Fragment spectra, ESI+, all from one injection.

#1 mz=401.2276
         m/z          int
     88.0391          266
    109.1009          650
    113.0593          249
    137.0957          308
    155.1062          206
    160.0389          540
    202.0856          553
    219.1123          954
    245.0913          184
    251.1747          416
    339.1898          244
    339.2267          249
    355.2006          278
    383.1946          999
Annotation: Ion formula probably C19H33N2O7+. Another ion of the same compound would help confirm this. Confidence 0.50. RT 3.4 min.
Peaks:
- 88.0391: C3H6NO2+
- 109.1009: C8H13+
- 113.0593: C6H9O2+
- 137.0957: C9H13O+
- 155.1062: C9H15O2+
- 160.0389: C9H6NO2+
- 202.0856: C12H12NO2+
- 219.1123: C12H15N2O2+
- 251.1747: C14H23N2O2+
- 339.1898: C17H27N2O5+ (loss of C2H6O2)
- 339.2267: C18H31N2O4+ (loss of CH2O3)

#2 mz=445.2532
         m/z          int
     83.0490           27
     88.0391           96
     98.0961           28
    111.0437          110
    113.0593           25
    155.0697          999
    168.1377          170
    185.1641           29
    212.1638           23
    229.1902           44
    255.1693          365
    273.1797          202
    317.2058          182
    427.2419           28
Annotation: Ion formula probably C21H37N2O8+. Another ion of the same compound would help confirm this. Confidence 0.72. RT 3.4 min.
Peaks:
- 88.0391: C3H6NO2+
- 111.0437: C6H7O2+
- 155.0697: C8H11O3+
- 168.1377: C10H18NO+
- 229.1902: C12H25N2O2+
- 255.1693: C13H23N2O3+
- 273.1797: C13H25N2O4+
- 317.2058: C15H29N2O5+

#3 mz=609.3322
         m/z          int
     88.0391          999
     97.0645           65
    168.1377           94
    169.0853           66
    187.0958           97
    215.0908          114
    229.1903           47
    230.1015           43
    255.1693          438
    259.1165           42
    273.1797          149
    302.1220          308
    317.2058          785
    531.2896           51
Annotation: Low-mass fragments fit 168.1377 C10H18NO+, 97.0645 C6H9O+, 88.0391 C3H6NO2+. Candidate ion formulas, none certain: C26H49N4O12+ (100% of fragment height). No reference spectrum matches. RT 3.4 min.

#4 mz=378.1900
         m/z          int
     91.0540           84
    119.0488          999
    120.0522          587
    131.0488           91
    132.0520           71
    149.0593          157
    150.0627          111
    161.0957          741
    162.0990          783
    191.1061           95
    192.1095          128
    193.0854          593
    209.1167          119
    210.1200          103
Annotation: C20H28NO6+; most likely C20H24O6 as [M+NH4]+. No structure assigned. This scan alone may not settle the call. Confidence 0.86. RT 3.4 min.
Chance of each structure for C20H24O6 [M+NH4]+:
- CC(C)(c1ccc(OCC(=O)O)cc1)c1ccc(OCC(O)CO)cc1 (in silico) (0.17)
- none of these (0.83)
Peaks:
- 91.0540: C7H7+
- 119.0488: C8H7O+
- 131.0488: C9H7O+
- 149.0593: C9H9O2+
- 161.0957: C11H13O+
- 191.1061: C12H15O2+
- 193.0854: C11H13O3+
- 209.1167: C12H17O3+

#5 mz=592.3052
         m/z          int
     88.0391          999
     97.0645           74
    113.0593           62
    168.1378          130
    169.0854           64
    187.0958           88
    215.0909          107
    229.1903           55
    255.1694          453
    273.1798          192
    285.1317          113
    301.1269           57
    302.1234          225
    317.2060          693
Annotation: Candidate ion formulas, none certain: C26H46N3O12+ (100% of fragment height). Top candidate: [M+H]+ of C26H45N3O12. Under C26H46N3O12+: fragment formulas: 317.2060 C15H29N2O5+, 302.1234 C13H20NO7+, 301.1269 C14H21O7+, 285.1317 C14H21O6+, 273.1798 C13H25N2O4+, 255.1694 C13H23N2O3+, 229.1903 C12H25N2O2+, 215.0909 C10H15O5+, 187.0958 C9H15O4+, 169.0854 C9H13O3+, 168.1378 C10H18NO+, 113.0593 C6H9O2+, 97.0645 C6H9O+, 88.0391 C3H6NO2+. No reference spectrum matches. RT 3.4 min.

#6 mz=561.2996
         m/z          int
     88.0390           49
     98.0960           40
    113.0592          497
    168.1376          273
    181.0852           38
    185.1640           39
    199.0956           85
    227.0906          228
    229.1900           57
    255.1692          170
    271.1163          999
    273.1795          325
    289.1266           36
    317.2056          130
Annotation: Candidate ion formulas, none certain: C26H45N2O11+ (100% of fragment height). Top candidate: [M+H]+ of C26H44N2O11. Under C26H45N2O11+: fragment formulas: 317.2056 C15H29N2O5+, 273.1795 C13H25N2O4+, 271.1163 C13H19O6+, 255.1692 C13H23N2O3+, 229.1900 C12H25N2O2+, 227.0906 C11H15O5+, 199.0956 C10H15O4+, 168.1376 C10H18NO+, 113.0592 C6H9O2+, 98.0960 C6H12N+, 88.0390 C3H6NO2+. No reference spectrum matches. RT 3.5 min.

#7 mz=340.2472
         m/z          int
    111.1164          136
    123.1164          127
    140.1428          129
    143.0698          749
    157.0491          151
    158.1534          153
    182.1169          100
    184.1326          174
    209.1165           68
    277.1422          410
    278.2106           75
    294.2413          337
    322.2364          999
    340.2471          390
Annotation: C19H34NO4+; most likely C19H33NO4 as [M+H]+. No structure assigned. Confidence 0.86. RT 3.6 min.
Peaks:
- 111.1164: C8H15+
- 123.1164: C9H15+
- 140.1428: C9H18N+
- 143.0698: C7H11O3+
- 157.0491: C7H9O4+
- 158.1534: C9H20NO+
- 182.1169: C10H16NO2+
- 184.1326: C10H18NO2+
- 209.1165: C12H17O3+
- 278.2106: C17H28NO2+ (loss of C2H6O2)
- 294.2413: C18H32NO2+ (loss of CH2O2)
- 322.2364: C19H32NO3+ (loss of H2O)
- 340.2471: precursor

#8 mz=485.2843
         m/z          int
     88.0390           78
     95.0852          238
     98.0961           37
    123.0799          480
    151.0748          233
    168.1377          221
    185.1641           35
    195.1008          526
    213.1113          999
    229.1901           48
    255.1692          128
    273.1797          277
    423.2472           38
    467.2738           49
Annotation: Ion formula probably C24H41N2O8+. Confidence 0.81. RT 3.6 min.
Peaks:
- 88.0390: C3H6NO2+
- 95.0852: C7H11+
- 123.0799: C8H11O+
- 151.0748: C9H11O2+
- 168.1377: C10H18NO+
- 195.1008: C11H15O3+
- 213.1113: C11H17O4+
- 229.1901: C12H25N2O2+
- 255.1692: C13H23N2O3+
- 273.1797: C13H25N2O4+
- 467.2738: C24H39N2O7+ (loss of H2O)

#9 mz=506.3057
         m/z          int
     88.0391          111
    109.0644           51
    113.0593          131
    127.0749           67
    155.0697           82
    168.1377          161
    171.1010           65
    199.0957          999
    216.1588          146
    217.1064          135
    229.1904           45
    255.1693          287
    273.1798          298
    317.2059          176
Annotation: Ion formula probably C23H44N3O9+. Another ion of the same compound would help confirm this. Confidence 0.88. RT 3.6 min.
Peaks:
- 88.0391: C3H6NO2+
- 109.0644: C7H9O+
- 113.0593: C6H9O2+
- 127.0749: C7H11O2+
- 155.0697: C8H11O3+
- 168.1377: C10H18NO+
- 171.1010: C9H15O3+
- 199.0957: C10H15O4+
- 216.1588: C11H22NO3+
- 217.1064: C10H17O5+
- 229.1904: C12H25N2O2+
- 255.1693: C13H23N2O3+
- 273.1798: C13H25N2O4+
- 317.2059: C15H29N2O5+

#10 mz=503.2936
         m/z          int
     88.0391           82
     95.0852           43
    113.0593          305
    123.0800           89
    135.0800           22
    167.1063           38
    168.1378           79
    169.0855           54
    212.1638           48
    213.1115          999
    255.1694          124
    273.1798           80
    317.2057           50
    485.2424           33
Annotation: Ion formula probably C24H43N2O9+. Another ion of the same compound would help confirm this. Confidence 0.68. RT 3.7 min.
Peaks:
- 88.0391: C3H6NO2+
- 95.0852: C7H11+
- 113.0593: C6H9O2+
- 123.0800: C8H11O+
- 168.1378: C10H18NO+
- 169.0855: C9H13O3+
- 212.1638: C12H22NO2+
- 213.1115: C11H17O4+
- 255.1694: C13H23N2O3+
- 273.1798: C13H25N2O4+
- 317.2057: C15H29N2O5+

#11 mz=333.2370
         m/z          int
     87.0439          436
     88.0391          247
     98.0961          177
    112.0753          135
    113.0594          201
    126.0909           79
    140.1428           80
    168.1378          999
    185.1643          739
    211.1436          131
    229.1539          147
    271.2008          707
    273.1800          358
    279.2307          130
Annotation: Candidate ion formulas, none certain: C16H33N2O5+ (86% of fragment height). Top candidate: [M+H]+ of C16H32N2O5. Under C16H33N2O5+: fragments: 273.1800 C13H25N2O4+, 271.2008 C14H27N2O3+, 229.1539 C11H21N2O3+, 185.1643 C10H21N2O+, 168.1378 C10H18NO+, 140.1428 C9H18N+, 126.0909 C7H12NO+, 113.0594 C6H9O2+, 112.0753 C6H10NO+, 98.0961 C6H12N+, 88.0391 C3H6NO2+, 87.0439 C4H7O2+. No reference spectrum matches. RT 3.7 min.

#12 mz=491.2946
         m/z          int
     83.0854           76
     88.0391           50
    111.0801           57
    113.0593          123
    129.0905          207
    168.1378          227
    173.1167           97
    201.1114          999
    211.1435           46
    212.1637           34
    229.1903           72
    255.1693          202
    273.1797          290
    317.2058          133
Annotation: Ion formula probably C23H43N2O9+. Another ion of the same compound would help confirm this. Confidence 0.52. RT 3.7 min.
Peaks:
- 83.0854: C6H11+
- 88.0391: C3H6NO2+
- 111.0801: C7H11O+
- 113.0593: C6H9O2+
- 129.0905: C7H13O2+
- 168.1378: C10H18NO+
- 173.1167: C9H17O3+
- 201.1114: C10H17O4+
- 211.1435: C11H19N2O2+
- 229.1903: C12H25N2O2+
- 255.1693: C13H23N2O3+
- 273.1797: C13H25N2O4+
- 317.2058: C15H29N2O5+

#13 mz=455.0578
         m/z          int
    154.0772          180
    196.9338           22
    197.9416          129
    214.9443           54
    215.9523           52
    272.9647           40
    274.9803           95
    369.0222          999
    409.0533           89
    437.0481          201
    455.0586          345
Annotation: Precursor loses H2O to 437.0481. Candidate ion formulas, none certain: C20H21Cl2N2O4S+ (97% of fragment height); C22H20BrN2O4+ (97% of fragment height). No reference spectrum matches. RT 3.7 min.

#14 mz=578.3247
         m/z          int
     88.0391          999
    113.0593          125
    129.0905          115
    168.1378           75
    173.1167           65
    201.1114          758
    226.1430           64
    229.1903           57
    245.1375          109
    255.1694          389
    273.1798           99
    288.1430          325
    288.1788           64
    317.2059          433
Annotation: Low-mass fragments fit 173.1167 C9H17O3+, 168.1378 C10H18NO+, 129.0905 C7H13O2+, 113.0593 C6H9O2+, 88.0391 C3H6NO2+. Candidate ion formulas, none certain: C30H48N3O6S+ (100% of fragment height). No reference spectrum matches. RT 3.7 min.

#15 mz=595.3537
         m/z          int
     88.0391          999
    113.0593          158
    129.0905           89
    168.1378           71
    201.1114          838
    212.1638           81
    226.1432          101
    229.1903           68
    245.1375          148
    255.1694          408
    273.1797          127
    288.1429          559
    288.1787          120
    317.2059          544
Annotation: Low-mass fragments fit 168.1378 C10H18NO+, 129.0905 C7H13O2+, 113.0593 C6H9O2+, 88.0391 C3H6NO2+. Candidate ion formulas, none certain: C29H52N2NaO9+ (93% of fragment height). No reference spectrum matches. RT 3.8 min.

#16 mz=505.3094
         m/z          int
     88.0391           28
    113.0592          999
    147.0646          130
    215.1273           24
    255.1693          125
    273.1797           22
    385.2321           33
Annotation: Low-mass fragments fit 147.0646 C6H11O4+, 113.0592 C6H9O2+. Candidate ion formulas, none certain: C24H45N2O9+ (100% of fragment height). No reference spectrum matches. RT 3.8 min.

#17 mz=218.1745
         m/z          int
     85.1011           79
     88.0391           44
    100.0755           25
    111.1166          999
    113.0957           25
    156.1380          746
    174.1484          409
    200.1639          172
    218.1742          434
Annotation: Ion formula probably C11H24NO3+. This scan alone may not settle the call. Confidence 0.75. RT 3.8 min.
Peaks:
- 85.1011: C6H13+
- 88.0391: C3H6NO2+
- 111.1166: C8H15+
- 156.1380: C9H18NO+ (loss of C2H6O2)
- 174.1484: C9H20NO2+ (loss of C2H4O)
- 200.1639: C11H22NO2+ (loss of H2O)
- 218.1742: precursor

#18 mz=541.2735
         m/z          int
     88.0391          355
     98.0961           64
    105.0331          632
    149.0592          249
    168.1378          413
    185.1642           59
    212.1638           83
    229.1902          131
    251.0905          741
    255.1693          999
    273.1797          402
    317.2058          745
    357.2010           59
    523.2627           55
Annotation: Ion formula probably C26H41N2O10+. Confidence 0.82. RT 3.9 min.
Peaks:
- 88.0391: C3H6NO2+
- 98.0961: C6H12N+
- 105.0331: C7H5O+
- 149.0592: C9H9O2+
- 168.1378: C10H18NO+
- 185.1642: C10H21N2O+
- 212.1638: C12H22NO2+
- 229.1902: C12H25N2O2+
- 251.0905: C13H15O5+
- 255.1693: C13H23N2O3+
- 273.1797: C13H25N2O4+
- 317.2058: C15H29N2O5+
- 357.2010: C17H29N2O6+
- 523.2627: C26H39N2O9+ (loss of H2O)

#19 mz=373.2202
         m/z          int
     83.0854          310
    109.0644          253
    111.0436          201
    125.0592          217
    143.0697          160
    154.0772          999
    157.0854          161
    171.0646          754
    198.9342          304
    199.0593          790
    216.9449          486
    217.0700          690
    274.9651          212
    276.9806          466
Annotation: Ion formula probably C19H33O7+. Confidence 0.60. RT 4.0 min.
Peaks:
- 83.0854: C6H11+
- 109.0644: C7H9O+
- 111.0436: C6H7O2+
- 125.0592: C7H9O2+
- 143.0697: C7H11O3+
- 154.0772: C12H10+•
- 157.0854: C8H13O3+
- 171.0646: C8H11O4+
- 199.0593: C9H11O5+
- 217.0700: C9H13O6+

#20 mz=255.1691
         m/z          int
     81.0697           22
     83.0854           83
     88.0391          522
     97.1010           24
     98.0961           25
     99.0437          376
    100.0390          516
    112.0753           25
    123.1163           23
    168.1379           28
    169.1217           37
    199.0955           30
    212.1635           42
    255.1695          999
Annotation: Candidate ion formulas, none certain: C13H23N2O3+ (96% of fragment height). Under C13H23N2O3+: fragments: 212.1635 C12H22NO2+, 169.1217 C10H17O2+, 168.1379 C10H18NO+, 123.1163 C9H15+, 112.0753 C6H10NO+, 100.0390 C4H6NO2+, 99.0437 C5H7O2+, 98.0961 C6H12N+, 97.1010 C7H13+, 88.0391 C3H6NO2+, 83.0854 C6H11+, 81.0697 C6H9+. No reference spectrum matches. RT 4.0 min.

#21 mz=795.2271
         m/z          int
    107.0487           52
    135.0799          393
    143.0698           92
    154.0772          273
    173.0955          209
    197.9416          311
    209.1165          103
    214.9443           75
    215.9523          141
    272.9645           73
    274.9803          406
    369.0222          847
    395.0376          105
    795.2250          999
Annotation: Low-mass fragments fit 143.0698 C7H11O3+, 135.0799 C9H11O+, 107.0487 C7H7O+. No confident formula. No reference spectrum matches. RT 4.1 min.

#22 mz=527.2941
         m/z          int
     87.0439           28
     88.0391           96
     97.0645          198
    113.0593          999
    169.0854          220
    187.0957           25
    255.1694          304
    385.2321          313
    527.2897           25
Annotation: Candidate ion formulas, none certain: C26H43N2O9+ (100% of fragment height). Under C26H43N2O9+: assigned ions: 385.2321 C19H33N2O6+, 255.1694 C13H23N2O3+, 169.0854 C9H13O3+, 113.0593 C6H9O2+, 97.0645 C6H9O+, 88.0391 C3H6NO2+. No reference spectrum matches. RT 4.1 min.

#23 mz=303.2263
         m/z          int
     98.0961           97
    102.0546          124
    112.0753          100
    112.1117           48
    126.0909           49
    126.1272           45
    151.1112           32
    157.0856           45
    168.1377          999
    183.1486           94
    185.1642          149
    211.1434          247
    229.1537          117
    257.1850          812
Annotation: Precursor loses C2H6O to 257.1850. Low-mass fragments fit 168.1377 C10H18NO+, 112.0753 C6H10NO+, 102.0546 C4H8NO2+, 98.0961 C6H12N+. Candidate ion formulas, none certain: C15H31N2O4+ (88% of fragment height). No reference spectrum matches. RT 4.2 min.

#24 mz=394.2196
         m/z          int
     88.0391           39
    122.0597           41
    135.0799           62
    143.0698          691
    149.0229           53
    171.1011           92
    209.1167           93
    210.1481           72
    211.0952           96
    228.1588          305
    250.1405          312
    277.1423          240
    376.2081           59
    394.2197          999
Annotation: Candidate ion formulas, none certain: C21H32NO6+ (96% of fragment height). Top candidate: [M+H]+ of C21H31NO6. Under C21H32NO6+: assigned ions: 277.1423 C16H21O4+, 228.1588 C12H22NO3+, 211.0952 C11H15O4+, 210.1481 C12H20NO2+, 209.1167 C12H17O3+, 171.1011 C9H15O3+, 149.0229 C8H5O3+, 143.0698 C7H11O3+, 135.0799 C9H11O+, 122.0597 C7H8NO+, 88.0391 C3H6NO2+. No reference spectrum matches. RT 4.2 min.

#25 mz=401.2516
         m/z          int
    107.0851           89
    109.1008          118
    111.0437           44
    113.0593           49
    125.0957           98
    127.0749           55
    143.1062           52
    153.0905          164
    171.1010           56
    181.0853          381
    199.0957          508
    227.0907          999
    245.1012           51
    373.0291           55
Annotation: Candidate ion formulas, none certain: C21H37O7+ (93% of fragment height). Top candidate: [M+H]+ of C21H36O7. Under C21H37O7+: peaks explained: 245.1012 C11H17O6+, 227.0907 C11H15O5+, 199.0957 C10H15O4+, 181.0853 C10H13O3+, 171.1010 C9H15O3+, 153.0905 C9H13O2+, 143.1062 C8H15O2+, 127.0749 C7H11O2+, 125.0957 C8H13O+, 113.0593 C6H9O2+, 111.0437 C6H7O2+, 109.1008 C8H13+, 107.0851 C8H11+. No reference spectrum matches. RT 4.3 min.

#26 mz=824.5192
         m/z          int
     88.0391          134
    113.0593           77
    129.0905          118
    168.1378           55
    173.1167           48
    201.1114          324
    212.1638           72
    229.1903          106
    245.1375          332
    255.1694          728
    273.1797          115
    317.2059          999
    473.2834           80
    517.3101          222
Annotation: Low-mass fragments fit 168.1378 C10H18NO+, 129.0905 C7H13O2+, 113.0593 C6H9O2+, 88.0391 C3H6NO2+. No confident formula. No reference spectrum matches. RT 4.3 min.

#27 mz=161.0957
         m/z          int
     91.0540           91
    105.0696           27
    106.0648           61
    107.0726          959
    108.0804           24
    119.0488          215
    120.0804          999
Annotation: Precursor loses C3H6 to 119.0488. Low-mass fragments fit 120.0804 C8H10N+, 106.0648 C7H8N+, 91.0540 C7H7+. Commonly read as 120.0804 (phenylalanine immonium), though other structures fit. No confident formula. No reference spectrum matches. RT 4.4 min.

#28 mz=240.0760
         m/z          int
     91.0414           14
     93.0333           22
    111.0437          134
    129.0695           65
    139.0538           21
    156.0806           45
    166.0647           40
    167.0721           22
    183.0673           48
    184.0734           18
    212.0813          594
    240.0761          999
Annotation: C13H10N3O2+; most likely C13H9N3O2 as [M+H]+. No structure assigned. Confidence 0.81. RT 4.4 min.
Peaks:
- 129.0695: C10H9+
- 156.0806: C11H10N+ (loss of C2N2O2)
- 166.0647: C12H8N+ (loss of CH2N2O2)
- 212.0813: C12H10N3O+ (loss of CO)
- 240.0761: precursor

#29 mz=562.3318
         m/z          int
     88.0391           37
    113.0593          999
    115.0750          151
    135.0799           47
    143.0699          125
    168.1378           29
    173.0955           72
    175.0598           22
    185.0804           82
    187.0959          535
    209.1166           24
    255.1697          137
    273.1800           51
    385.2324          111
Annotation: Low-mass fragments fit 143.0699 C7H11O3+, 115.0750 C6H11O2+, 113.0593 C6H9O2+. No confident formula. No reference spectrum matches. RT 4.5 min.

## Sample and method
Sample origin: Homo sapiens
Instrument: Q Exactive
Preparation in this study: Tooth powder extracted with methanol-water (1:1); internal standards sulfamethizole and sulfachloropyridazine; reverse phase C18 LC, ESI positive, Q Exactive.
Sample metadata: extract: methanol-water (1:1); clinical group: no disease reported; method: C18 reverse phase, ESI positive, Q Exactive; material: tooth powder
Title: phase2 1000 teeth
Accession: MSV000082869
